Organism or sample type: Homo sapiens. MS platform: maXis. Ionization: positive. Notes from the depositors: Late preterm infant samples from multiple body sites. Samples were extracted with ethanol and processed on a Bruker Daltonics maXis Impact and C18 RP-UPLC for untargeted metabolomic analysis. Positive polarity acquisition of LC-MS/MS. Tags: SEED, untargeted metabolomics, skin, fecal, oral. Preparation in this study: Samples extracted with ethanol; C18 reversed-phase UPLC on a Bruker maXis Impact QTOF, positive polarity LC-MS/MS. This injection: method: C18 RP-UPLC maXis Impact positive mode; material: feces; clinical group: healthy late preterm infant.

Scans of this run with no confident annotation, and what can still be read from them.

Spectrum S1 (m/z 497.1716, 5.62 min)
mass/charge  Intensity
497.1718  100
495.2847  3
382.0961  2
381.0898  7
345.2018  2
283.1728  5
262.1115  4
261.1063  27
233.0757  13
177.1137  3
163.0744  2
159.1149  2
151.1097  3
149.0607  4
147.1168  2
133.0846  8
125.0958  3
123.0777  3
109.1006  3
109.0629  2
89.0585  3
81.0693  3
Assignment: Best ion formula, uncertain: C25H30NaO9+. A better scan would help confirm this.

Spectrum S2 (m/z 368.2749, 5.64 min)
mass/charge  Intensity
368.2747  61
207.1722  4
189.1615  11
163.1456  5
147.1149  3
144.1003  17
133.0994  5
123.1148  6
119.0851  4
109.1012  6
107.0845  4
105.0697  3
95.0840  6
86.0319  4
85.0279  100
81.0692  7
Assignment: Best ion formula, uncertain: C21H38NO4+. A better scan would help confirm this.

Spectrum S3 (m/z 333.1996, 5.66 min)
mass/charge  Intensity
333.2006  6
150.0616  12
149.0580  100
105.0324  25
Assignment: Best ion formula, uncertain: C18H30NaO4+. This ion alone may not settle the call.

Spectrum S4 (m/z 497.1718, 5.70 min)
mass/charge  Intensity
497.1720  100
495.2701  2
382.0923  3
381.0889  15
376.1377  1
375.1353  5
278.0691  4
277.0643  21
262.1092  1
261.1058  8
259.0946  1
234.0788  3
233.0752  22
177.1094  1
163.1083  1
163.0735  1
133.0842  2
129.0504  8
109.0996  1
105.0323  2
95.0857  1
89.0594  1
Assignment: Likely formula C25H30O9 ([M+Na]+, ion C25H30NaO9+).

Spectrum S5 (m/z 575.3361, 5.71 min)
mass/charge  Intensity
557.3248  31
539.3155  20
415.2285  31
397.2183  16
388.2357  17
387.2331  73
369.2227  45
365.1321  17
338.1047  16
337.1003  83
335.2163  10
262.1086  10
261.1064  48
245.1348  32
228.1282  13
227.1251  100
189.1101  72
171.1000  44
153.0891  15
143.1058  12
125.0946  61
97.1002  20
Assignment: Precursor loses H2O to 557.3248, 2 H2O to 539.3155. Best ion formula, uncertain: C29H51O11+.

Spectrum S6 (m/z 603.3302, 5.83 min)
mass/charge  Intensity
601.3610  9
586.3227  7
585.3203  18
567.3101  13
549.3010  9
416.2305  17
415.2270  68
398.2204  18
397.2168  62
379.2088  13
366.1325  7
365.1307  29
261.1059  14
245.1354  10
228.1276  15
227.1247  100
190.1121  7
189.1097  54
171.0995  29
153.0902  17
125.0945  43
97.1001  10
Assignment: Precursor loses H2O to 585.3203, 2 H2O to 567.3101. Best ion formula, uncertain: C30H51O12+. This ion alone may not settle the call.

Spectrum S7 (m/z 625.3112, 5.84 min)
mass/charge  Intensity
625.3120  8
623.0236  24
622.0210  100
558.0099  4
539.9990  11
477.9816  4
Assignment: Best ion formula, uncertain: C30H50NaO12+. A better scan would help confirm this. Some main peaks are unassigned, so the spectrum may be mixed.

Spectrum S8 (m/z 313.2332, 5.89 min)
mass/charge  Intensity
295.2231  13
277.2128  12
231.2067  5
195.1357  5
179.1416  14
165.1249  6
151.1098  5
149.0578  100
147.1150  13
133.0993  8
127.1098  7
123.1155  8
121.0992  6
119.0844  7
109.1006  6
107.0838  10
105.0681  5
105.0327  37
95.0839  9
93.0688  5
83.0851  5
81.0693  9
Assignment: Precursor loses H2O to 295.2231, 2 H2O to 277.2128. Best ion formula, uncertain: C18H33O4+. A better scan would help confirm this.

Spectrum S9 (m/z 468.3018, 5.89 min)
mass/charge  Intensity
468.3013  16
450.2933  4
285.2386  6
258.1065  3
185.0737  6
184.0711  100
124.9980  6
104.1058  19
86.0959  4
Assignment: Best ion formula, uncertain: C22H47NO7P+. A better scan would help confirm this.

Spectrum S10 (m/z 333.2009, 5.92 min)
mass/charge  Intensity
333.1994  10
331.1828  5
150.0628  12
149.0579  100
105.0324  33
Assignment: Best ion formula, uncertain: C18H30NaO4+. This ion alone may not settle the call.

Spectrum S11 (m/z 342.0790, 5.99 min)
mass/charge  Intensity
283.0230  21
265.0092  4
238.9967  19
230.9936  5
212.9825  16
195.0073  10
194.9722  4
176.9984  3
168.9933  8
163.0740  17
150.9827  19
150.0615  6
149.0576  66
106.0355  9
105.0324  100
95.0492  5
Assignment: Reads as calcium adduct ion (CaC17H19N2OCl+).

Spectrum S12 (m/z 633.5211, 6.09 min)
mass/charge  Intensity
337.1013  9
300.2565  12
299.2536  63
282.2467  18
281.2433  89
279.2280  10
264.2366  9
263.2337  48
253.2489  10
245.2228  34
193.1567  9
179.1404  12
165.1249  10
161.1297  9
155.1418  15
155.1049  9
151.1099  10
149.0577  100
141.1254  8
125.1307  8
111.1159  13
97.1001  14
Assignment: Best ion formula, uncertain: C36H73O8+. A better scan would help confirm this. Some main peaks are unassigned, so the spectrum may be mixed.

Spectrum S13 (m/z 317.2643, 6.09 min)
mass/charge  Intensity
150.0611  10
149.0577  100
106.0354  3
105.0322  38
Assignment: Best ion formula, uncertain: C18H37O4+. A better scan would help confirm this. Some main peaks are unassigned, so the spectrum may be mixed.

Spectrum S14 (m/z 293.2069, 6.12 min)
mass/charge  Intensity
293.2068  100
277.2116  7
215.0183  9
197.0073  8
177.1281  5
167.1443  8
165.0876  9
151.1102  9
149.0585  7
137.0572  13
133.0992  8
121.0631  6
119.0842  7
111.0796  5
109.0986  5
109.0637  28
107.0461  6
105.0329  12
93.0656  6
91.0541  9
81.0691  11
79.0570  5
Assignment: Best ion formula, uncertain: C18H29O3+. A better scan would help confirm this.

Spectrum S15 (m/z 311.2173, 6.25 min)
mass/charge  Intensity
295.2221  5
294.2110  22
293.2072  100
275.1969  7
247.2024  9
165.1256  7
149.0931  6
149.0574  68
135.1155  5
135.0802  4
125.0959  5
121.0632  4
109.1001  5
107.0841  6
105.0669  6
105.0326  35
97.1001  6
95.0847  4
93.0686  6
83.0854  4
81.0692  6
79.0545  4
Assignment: Precursor loses H2O to 293.2072. Best ion formula, uncertain: C18H31O4+. A better scan would help confirm this.

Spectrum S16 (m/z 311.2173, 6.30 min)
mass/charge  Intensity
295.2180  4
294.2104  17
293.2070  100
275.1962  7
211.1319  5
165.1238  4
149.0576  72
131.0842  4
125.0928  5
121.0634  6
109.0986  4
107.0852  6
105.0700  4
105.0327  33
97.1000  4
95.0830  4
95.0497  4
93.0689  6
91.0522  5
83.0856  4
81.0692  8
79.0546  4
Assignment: Precursor loses H2O to 293.2070. The ion is C18H31O4+. A better scan would help confirm this.

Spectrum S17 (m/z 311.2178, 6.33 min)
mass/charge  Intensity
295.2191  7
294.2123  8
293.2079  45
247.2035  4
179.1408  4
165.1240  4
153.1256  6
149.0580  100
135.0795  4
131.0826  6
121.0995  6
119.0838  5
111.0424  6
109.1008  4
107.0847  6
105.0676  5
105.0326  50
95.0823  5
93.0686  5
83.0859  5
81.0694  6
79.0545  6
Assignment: Precursor loses H2O to 293.2079. Best ion formula, uncertain: C18H31O4+. A better scan would help confirm this.

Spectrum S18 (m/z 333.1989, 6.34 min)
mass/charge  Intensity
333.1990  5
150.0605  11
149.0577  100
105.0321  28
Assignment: Best ion formula, uncertain: C18H30NaO4+. This ion alone may not settle the call.

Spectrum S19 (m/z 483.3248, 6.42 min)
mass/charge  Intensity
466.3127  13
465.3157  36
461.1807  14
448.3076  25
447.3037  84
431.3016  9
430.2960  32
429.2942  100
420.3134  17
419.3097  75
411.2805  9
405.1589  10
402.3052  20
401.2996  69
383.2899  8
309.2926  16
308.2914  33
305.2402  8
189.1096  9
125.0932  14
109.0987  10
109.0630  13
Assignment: Precursor loses H2O to 465.3157, 2 H2O to 447.3037, 3 H2O to 429.2942, CH2O2 + H2O to 419.3097. Best ion formula, uncertain: C27H47O7+. A better scan would help confirm this.

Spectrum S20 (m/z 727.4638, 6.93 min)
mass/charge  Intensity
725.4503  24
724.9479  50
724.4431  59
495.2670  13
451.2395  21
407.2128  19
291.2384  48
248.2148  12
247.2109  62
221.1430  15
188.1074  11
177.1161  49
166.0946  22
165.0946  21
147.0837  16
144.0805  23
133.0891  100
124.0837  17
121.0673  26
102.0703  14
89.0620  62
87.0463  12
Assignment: Best ion formula, uncertain: C37H68NaO12+. This ion alone may not settle the call.

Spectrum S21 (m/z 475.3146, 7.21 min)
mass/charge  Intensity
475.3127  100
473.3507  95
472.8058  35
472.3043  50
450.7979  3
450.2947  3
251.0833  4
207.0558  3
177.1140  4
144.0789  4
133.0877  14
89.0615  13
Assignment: Best ion formula, uncertain: C27H43N2O5+. This spectrum alone may not be enough to confirm it.

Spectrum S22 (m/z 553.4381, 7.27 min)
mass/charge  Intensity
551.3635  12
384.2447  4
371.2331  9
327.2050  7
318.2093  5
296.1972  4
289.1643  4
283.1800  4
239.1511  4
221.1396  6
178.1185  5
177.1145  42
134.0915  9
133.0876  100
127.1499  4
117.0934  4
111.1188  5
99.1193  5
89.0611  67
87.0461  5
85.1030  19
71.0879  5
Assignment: Best ion formula, uncertain: C28H61N2O8+. This ion alone may not settle the call.
